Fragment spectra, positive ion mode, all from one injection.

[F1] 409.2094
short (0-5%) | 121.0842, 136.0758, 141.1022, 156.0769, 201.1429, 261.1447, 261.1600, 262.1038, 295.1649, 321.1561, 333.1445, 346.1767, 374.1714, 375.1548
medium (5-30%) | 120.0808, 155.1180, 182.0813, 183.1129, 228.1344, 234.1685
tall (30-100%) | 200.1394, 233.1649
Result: Small ions: 155.1180 C8H15N2O+, 120.0808 C8H10N+. Possible markers: 120.0808 (phenylalanine immonium). Observed at 2.0 min.

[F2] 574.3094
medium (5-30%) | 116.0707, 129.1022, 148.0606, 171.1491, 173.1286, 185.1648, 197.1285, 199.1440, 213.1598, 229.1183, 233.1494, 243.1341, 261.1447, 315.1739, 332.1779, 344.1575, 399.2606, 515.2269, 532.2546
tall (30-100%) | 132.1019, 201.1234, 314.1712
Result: Small ions: 173.1286 C8H17N2O2+, 171.1491 C9H19N2O+, 148.0606 C5H10NO4+, 132.1019 C6H14NO2+, 129.1022 C6H13N2O+, 116.0707 C5H10NO2+. Candidate ion formulas, none certain: C25H44N5O10+, score 0.27. Observed at 2.2 min.

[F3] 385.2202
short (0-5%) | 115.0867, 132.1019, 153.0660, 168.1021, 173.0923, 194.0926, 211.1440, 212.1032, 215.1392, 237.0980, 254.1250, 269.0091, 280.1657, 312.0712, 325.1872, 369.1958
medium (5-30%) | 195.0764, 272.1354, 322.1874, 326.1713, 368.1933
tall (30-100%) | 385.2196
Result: Precursor loses NH3 to 368.1933. Small ions: 173.0923 C7H13N2O3+, 153.0660 C7H9N2O2+, 132.1019 C6H14NO2+, 115.0867 C5H11N2O+. Observed at 1.2 min.

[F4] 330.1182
medium (5-30%) | 128.1070 [C7H14NO+], 156.1021 [C8H14NO2+ (loss of C6H6O6)], 183.1494, 194.0814 [C10H12NO3+ (loss of C4H8O5)], 199.1079, 212.0918 [C10H14NO4+ (loss of C4H6O4)], 256.0819 [C11H14NO6+ (loss of C3H6O2)], 284.1133 [C13H18NO6+ (loss of CH2O2)], 312.1083 [C14H18NO7+ (loss of H2O)]
tall (30-100%) | 103.0391 [C4H7O3+], 116.0706 [C5H10NO2+], 139.0391 [C7H7O3+ (loss of C7H13NO5)], 146.0813 [C6H12NO3+ (loss of C8H8O5)], 158.0926, 164.0707 [C9H10NO2+ (loss of C5H10O6)], 166.0864 [C9H12NO2+ (loss of C5H8O6)], 175.1191, 192.0657 [C10H10NO3+ (loss of C4H10O5)], 210.0762 [C10H12NO4+ (loss of C4H8O4)], 217.1185, 238.0712 [C11H12NO5+ (loss of C3H8O3)], 330.1186 [C14H20NO8+ (precursor)]
Result: C14H20NO8+; most likely C14H19NO8 as [M+H]+. No structure assigned. Observed at 1.0 min.

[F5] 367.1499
short (0-5%) | 146.0601 [C9H8NO+], 240.1021 [C15H14NO2+ (loss of C2H9NO5)], 296.0920 [C17H14NO4+ (loss of H9NO3)]
medium (5-30%) | 130.0653 [C9H8N+], 144.0809 [C10H10N+], 156.0811 [C11H10N+], 202.0864 [C12H12NO2+ (loss of C5H11NO5)], 218.0661 [C8H12NO6+ (loss of C9H11NO)], 230.1010, 254.0812 [C15H12NO3+ (loss of C2H11NO4)], 258.1126 [C15H16NO3+ (loss of C2H7NO4)], 271.1079 [C15H15N2O3+ (loss of C2H8O4)], 276.1232 [C15H18NO4+ (loss of C2H5NO3)], 303.1341 [C16H19N2O4+ (loss of CH2O2 + H2O)], 313.1189 [C17H17N2O4+ (loss of 3 H2O)], 314.1021 [C17H16NO5+ (loss of 2 H2O + NH3)], 326.0804, 331.1291 [C17H19N2O5+ (loss of 2 H2O)], 349.1396 [C17H21N2O6+ (loss of H2O)]
tall (30-100%) | 188.0707 [C11H10NO2+ (loss of C6H13NO5)], 229.0974 [C13H13N2O2+ (loss of C4H10O5)], 332.1130 [C17H18NO6+ (loss of H2O + NH3)]
Result: [M+H]+ of C17H22N2O7; probably 1-beta-D-Glucopyranosyl-L-tryptophan, NC(Cc1cn(C2OC(CO)C(O)C(O)C2O)c2ccccc12)C(=O)O or a near isomer. Observed at 1.0 min.
Candidates for C17H22N2O7 [M+H]+, with the chance of each: Tryptophan 2-C-mannoside, NC(Cc1c(C2OC(CO)C(O)C(O)C2O)[nH]c2ccccc12)C(=O)O (0.30); 1-beta-D-Glucopyranosyl-L-tryptophan, NC(Cc1cn(C2OC(CO)C(O)C(O)C2O)c2ccccc12)C(=O)O (0.22); O=C(O)C1Cc2c([nH]c3ccccc23)C(C(O)C(O)C(O)C(O)CO)N1 (0.03); not listed (0.45)

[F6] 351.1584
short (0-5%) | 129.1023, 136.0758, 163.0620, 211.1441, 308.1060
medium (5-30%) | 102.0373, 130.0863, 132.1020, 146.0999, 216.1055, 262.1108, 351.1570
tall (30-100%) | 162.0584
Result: Candidate ion formulas, none certain: C14H27N2O6S+, score 0.51. If right, neutral C14H26N2O6S, [M+H]+. Under C14H27N2O6S+: peaks explained: 262.1108 C11H20NO4S+, 216.1055 C10H18NO2S+, 162.0584 C6H12NO2S+, 146.0999 C7H16NS+, 132.1020 C6H14NO2+, 130.0863 C6H12NO2+, 102.0373 C4H8NS+. Observed at 2.5 min.

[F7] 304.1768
short (0-5%) | 100.0757, 146.0812, 216.1498, 217.1336 [C13H17N2O+ (loss of C2H5N3O)], 246.1319, 259.1665, 270.1237, 288.1537
medium (5-30%) | 244.1445 [C14H18N3O+ (loss of CH4N2O)], 287.1502 [C15H19N4O2+ (loss of NH3)]
tall (30-100%) | 245.1285 [C14H17N2O2+ (loss of CH5N3)], 304.1768 [C15H22N5O2+ (precursor)]
Result: [M+H]+ of C15H21N5O2; a weak lead is N=C(N)NCCCC1NC(=O)C(Cc2ccccc2)NC1=O or something close to it. Likely class: Carboxylic acids and derivatives. Observed at 1.3 min.
Candidates for C15H21N5O2 [M+H]+, with the chance of each: N=C(N)NCCCC1NC(=O)C(Cc2ccccc2)NC1=O (0.66); not listed (0.34)

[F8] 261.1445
short (0-5%) | 102.0550, 133.1051, 144.1019, 170.1175, 215.0849, 243.1339
medium (5-30%) | 130.0499 [C5H8NO3+ (loss of C6H13NO2)], 167.0816 [C8H11N2O2+ (loss of C3H10O3)], 195.0765 [C9H11N2O3+ (loss of C2H10O2)], 198.1125 [C10H16NO3+ (loss of CH5NO2)], 213.0870 [C9H13N2O4+ (loss of C2H8O)], 244.1180 [C11H18NO5+ (loss of NH3)], 261.1445 [C11H21N2O5+ (precursor)]
tall (30-100%) | 132.1019 [C6H14NO2+ (loss of C5H7NO3)]
Result: [M+H]+ of C11H20N2O5; probably gamma-Glutamylleucine, CC(C)CC(NC(=O)CCC(N)C(=O)O)C(=O)O or a near isomer. Observed at 1.0 min.
Candidates for C11H20N2O5 [M+H]+, with the chance of each: gamma-Glutamylleucine, CC(C)CC(NC(=O)CCC(N)C(=O)O)C(=O)O (0.28); gamma-Glu-Ile, CCC(C)C(NC(=O)CCC(N)C(=O)O)C(=O)O (0.09); not listed (0.63)

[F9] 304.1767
short (0-5%) | 127.0502 [C5H7N2O2+ (loss of C10H15N3)], 143.1180 [C7H15N2O+ (loss of C8H7N3O)], 145.0608, 173.0557, 187.1441 [C9H19N2O2+ (loss of C6H3N3)], 189.1233, 216.1496, 217.1337 [C13H17N2O+ (loss of C2H5N3O)], 224.0554, 242.0659, 244.1445 [C14H18N3O+ (loss of CH4N2O)], 246.1321, 262.1551, 270.0611, 288.0715, 288.1540
medium (5-30%) | 132.1020 [C6H14NO2+ (loss of C9H8N4)], 240.1344, 287.1503 [C15H19N4O2+ (loss of NH3)]
tall (30-100%) | 245.1286 [C14H17N2O2+ (loss of CH5N3)], 304.1769 [C15H22N5O2+ (precursor)]
Result: [M+H]+ of C15H21N5O2; a weak lead is N=C(N)NCCCC1NC(=O)C(Cc2ccccc2)NC1=O or something close to it. Observed at 1.0 min.
Candidates for C15H21N5O2 [M+H]+, with the chance of each: N=C(N)NCCCC1NC(=O)C(Cc2ccccc2)NC1=O (0.63); not listed (0.37)

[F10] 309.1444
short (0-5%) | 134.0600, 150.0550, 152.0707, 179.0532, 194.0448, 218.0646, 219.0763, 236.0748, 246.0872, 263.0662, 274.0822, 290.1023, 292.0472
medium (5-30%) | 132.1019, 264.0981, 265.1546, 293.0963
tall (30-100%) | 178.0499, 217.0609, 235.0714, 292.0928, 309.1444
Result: C15H21N2O5+; most likely C15H20N2O5 as [M+H]+. No structure assigned. Observed at 1.4 min.

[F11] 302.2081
short (0-5%) | 140.0706 [C7H10NO2+ (loss of C7H18N2O2)], 158.0966 [C11H12N+ (loss of C3H16N2O4)]
medium (5-30%) | 102.0550 [C4H8NO2+], 130.0500 [C5H8NO3+ (loss of C9H20N2O)], 130.0652 [C9H8N+ (loss of C5H20N2O4)], 132.1020 [C6H14NO2+ (loss of C8H14N2O2)], 156.1021 [C8H14NO2+ (loss of C6H14N2O2)], 157.1336 [C8H17N2O+ (loss of C6H11NO3)], 168.1021 [C9H14NO2+ (loss of C5H14N2O2)], 185.1285 [C9H17N2O2+ (loss of C5H11NO2)], 186.0761 [C8H12NO4+ (loss of C6H16N2)], 189.1234 [C8H17N2O3+ (loss of C6H11NO)], 214.1072 [C10H16NO4+ (loss of C4H12N2)], 238.1075, 261.1235, 284.1135, 302.2074 [C14H28N3O4+ (precursor)]
tall (30-100%) | 128.1070 [C7H14NO+ (loss of C7H14N2O3)], 143.1180 [C7H15N2O+ (loss of C7H13NO3)], 148.0605 [C5H10NO4+ (loss of C9H18N2)], 171.1129 [C8H15N2O2+ (loss of C6H13NO2)], 203.1391 [C9H19N2O3+ (loss of C5H9NO)]
Result: Ion formula probably C14H28N3O4+. This scan alone may not settle the call. Observed at 2.1 min.
Candidates for C14H27N3O4 [M+H]+, with the chance of each: Val-Ala-Ile, CCC(C)C(NC(=O)C(C)NC(=O)C(N)C(C)C)C(=O)O (0.08); Val-Ala-Leu, CC(C)CC(NC(=O)C(C)NC(=O)C(N)C(C)C)C(=O)O (0.06); not listed (0.86)

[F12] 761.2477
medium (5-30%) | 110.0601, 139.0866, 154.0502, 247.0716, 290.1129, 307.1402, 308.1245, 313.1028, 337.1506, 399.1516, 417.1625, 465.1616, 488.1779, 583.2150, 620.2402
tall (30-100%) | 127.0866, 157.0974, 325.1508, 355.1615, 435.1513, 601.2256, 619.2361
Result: Small ions: 157.0974 C7H13N2O2+, 154.0502 C7H8NO3+, 139.0866 C7H11N2O+, 127.0866 C6H11N2O+, 110.0601 C6H8NO+. Observed at 1.5 min.

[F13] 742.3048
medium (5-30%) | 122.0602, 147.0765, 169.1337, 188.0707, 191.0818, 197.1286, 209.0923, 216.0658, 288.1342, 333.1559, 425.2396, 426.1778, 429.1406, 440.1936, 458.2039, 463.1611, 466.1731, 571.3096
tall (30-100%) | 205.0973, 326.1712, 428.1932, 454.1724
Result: Small ions: 169.1337 C9H17N2O+, 147.0765 C5H11N2O3+, 122.0602 C7H8NO+. Candidate ion formulas, none certain: C34H44N7O12+, score 0.11. Observed at 2.6 min.

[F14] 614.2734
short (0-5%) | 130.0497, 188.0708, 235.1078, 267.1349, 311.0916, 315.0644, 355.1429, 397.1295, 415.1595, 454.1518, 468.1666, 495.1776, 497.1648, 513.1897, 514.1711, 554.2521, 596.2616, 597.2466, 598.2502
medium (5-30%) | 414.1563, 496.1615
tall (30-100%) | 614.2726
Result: Precursor loses NH3 to 597.2466, H2O to 596.2616. Small ions: 130.0497 C5H8NO3+. Candidate ion formulas, none certain: C31H40N3O10+, score 0.11. Observed at 1.1 min.

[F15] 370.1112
short (0-5%) | 110.0714, 156.0767, 167.0816, 167.1543, 168.0767, 210.0763 [C10H12NO4+ (loss of C4H9NaO5)], 228.0867 [C10H14NO5+ (loss of C4H7NaO4)], 238.0938, 256.0811 [C11H14NO6+ (loss of C3H7NaO3)], 272.1604, 326.1213 [C13H21NNaO7+ (loss of CO2)], 352.1144
medium (5-30%) | 186.0739 [C6H13NNaO4+ (loss of C8H8O5)], 195.1493, 206.0814 [C11H12NO3+ (loss of C3H9NaO6)], 223.1442, 232.0608 [C12H10NO4+ (loss of C2H11NaO5)], 250.0713 [C12H12NO5+ (loss of C2H9NaO4)], 278.0661 [C13H12NO6+ (loss of CH9NaO3)], 299.0740 [C11H16NaO8+ (loss of C3H5NO)], 325.1397
tall (30-100%) | 370.1112 [C14H21NNaO9+ (precursor)]
Result: C14H21NNaO9+; most likely C14H21NO9 as [M+Na]+. No structure assigned. This ion alone may not settle the call. Observed at 1.1 min.

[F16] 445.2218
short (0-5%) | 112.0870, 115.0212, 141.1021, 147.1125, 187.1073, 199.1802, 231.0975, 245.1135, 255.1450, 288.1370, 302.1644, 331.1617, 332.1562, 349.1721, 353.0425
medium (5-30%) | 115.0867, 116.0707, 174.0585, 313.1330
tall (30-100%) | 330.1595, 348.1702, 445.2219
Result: Small ions: 147.1125 C6H15N2O2+, 141.1021 C7H13N2O+, 116.0707 C5H10NO2+, 115.0867 C5H11N2O+, 112.0870 C5H10N3+. Observed at 1.5 min.

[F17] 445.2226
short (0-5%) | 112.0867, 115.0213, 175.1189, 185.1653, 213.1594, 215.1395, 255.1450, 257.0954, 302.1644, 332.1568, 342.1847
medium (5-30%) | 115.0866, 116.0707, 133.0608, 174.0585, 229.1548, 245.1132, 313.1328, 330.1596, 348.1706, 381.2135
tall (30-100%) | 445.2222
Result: Small ions: 116.0707 C5H10NO2+, 115.0866 C5H11N2O+, 112.0867 C5H10N3+. Candidate ion formulas, none certain: C18H33N6O5S+, score 0.29. Observed at 1.7 min.

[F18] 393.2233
short (0-5%) | 164.1071 [C10H14NO+], 196.1332 [C11H18NO2+ (loss of C6H15NO6)], 210.1125, 308.1057, 311.1966, 321.1808, 340.1948
medium (5-30%) | 120.0808 [C8H10N+], 166.0863 [C9H12NO2+], 196.0968 [C10H14NO3+ (loss of C7H19NO5)], 201.1234 [C9H17N2O3+ (loss of C8H16O5)], 229.1184 [C10H17N2O4+ (loss of C7H16O4)], 230.1388 [C11H20NO4+ (loss of C6H13NO4)], 231.1704 [C11H23N2O3+ (loss of C6H10O5)], 281.1132, 310.1844, 339.1916 [C17H27N2O5+ (loss of 3 H2O)], 352.0956, 358.2055, 375.2126 [C17H31N2O7+ (loss of H2O)]
tall (30-100%) | 309.1809 [C16H25N2O4+ (loss of CH8O4)], 357.2021 [C17H29N2O6+ (loss of 2 H2O)]
Result: Ion formula probably C17H33N2O8+. Observed at 2.4 min.

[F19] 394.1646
short (0-5%) | 103.0212, 168.1020, 209.0922
medium (5-30%) | 134.0448 [C4H8NO4+], 148.0428 [C5H10NO2S+], 158.0999 [C8H16NS+], 171.0765 [C7H11N2O3+], 183.1129 [C9H15N2O2+], 234.1355, 244.1002 [C11H18NO3S+ (loss of C4H10N2O4)], 247.1291 [C10H19N2O5+ (loss of C5H9NO2S)], 255.0974 [C11H15N2O5+ (loss of C4H13NO2S)], 261.1269 [C11H21N2O3S+ (loss of C4H7NO4)], 273.1083 [C11H17N2O6+ (loss of C4H11NOS)], 309.1811, 310.1847, 377.1377 [C15H25N2O7S+ (loss of NH3)], 394.1642 [C15H28N3O7S+ (precursor)]
tall (30-100%) | 144.1020 [C7H14NO2+], 172.0969 [C8H14NO3+], 216.1055 [C10H18NO2S+ (loss of C5H10N2O5)], 233.1319 [C10H21N2O2S+ (loss of C5H7NO5)]
Result: C15H28N3O7S+; most likely C15H27N3O7S as [M+H]+. No structure assigned. Observed at 1.4 min.

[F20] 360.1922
short (0-5%) | 120.0808, 126.0551 [C6H8NO2+], 128.1070, 155.1179, 195.1129, 215.1390, 217.1339 [C13H17N2O+ (loss of C6H9NO3)], 325.1757
medium (5-30%) | 116.0707 [C5H10NO2+], 132.1020 [C6H14NO2+], 156.1020 [C8H14NO2+], 183.1129 [C9H15N2O2+ (loss of C10H11NO2)], 200.1394 [C9H18N3O2+ (loss of C10H8O2)], 201.1029 [C12H13N2O+ (loss of C7H13NO3)], 202.1270, 228.1342 [C10H18N3O3+ (loss of C9H8O)], 229.1185 [C10H17N2O4+ (loss of C9H9N)], 264.1429
tall (30-100%) | 201.1234 [C9H17N2O3+ (loss of C10H9NO)], 247.1289, 263.1391 [C14H19N2O3+ (loss of C5H7NO)], 360.1919 [C19H26N3O4+ (precursor)]
Result: Ion formula probably C19H26N3O4+. Possibly formed in the source. Observed at 2.6 min.

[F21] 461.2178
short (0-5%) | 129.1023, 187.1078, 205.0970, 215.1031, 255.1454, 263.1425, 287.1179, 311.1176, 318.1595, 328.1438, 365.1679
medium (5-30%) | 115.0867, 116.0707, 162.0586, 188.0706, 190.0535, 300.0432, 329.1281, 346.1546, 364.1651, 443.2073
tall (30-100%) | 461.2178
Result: Precursor loses H2O to 443.2073. Candidate ion formulas, none certain: C18H33N6O6S+, score 0.60; C26H29N4O4+, score 0.29. If right, neutral C18H32N6O6S, [M+H]+. Under C18H33N6O6S+: fragment formulas: 443.2073 C18H31N6O5S+, 364.1651 C13H26N5O5S+, 346.1546 C13H24N5O4S+, 329.1281 C13H21N4O4S+, 328.1438 C13H22N5O3S+, 318.1595 C12H24N5O3S+, 311.1176 C13H19N4O3S+, 287.1179 C11H19N4O3S+, 263.1425 C11H23N2O3S+, 255.1454 C11H19N4O3+, 215.1031 C9H15N2O4+, 205.0970 C11H13N2O2+, 190.0535 C7H12NO3S+, 188.0706 C11H10NO2+, 187.1078 C8H15N2O3+, 162.0586 C6H12NO2S+, 129.1023 C6H13N2O+, 116.0707 C5H10NO2+, 115.0867 C5H11N2O+. Observed at 1.0 min.

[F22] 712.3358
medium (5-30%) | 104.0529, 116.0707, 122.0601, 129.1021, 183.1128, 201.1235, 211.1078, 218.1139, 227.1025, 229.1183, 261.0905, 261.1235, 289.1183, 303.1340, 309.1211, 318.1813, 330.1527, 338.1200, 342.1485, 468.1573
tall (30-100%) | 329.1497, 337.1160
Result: Small ions: 129.1021 C6H13N2O+, 122.0601 C7H8NO+, 116.0707 C5H10NO2+. Observed at 2.5 min.

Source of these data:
Organism or sample type: Streptomyces sp. BK042
Mass spectrometer: Q Exactive
Study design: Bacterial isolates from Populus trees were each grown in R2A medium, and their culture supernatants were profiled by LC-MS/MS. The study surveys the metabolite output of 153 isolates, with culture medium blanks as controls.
Strain: Streptomyces sp. BK042
Medium: R2A
Extract: methanol-water (1:1)
Material: culture supernatant
Method: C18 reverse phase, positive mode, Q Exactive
Study: Populus trees 153 microbial isolates
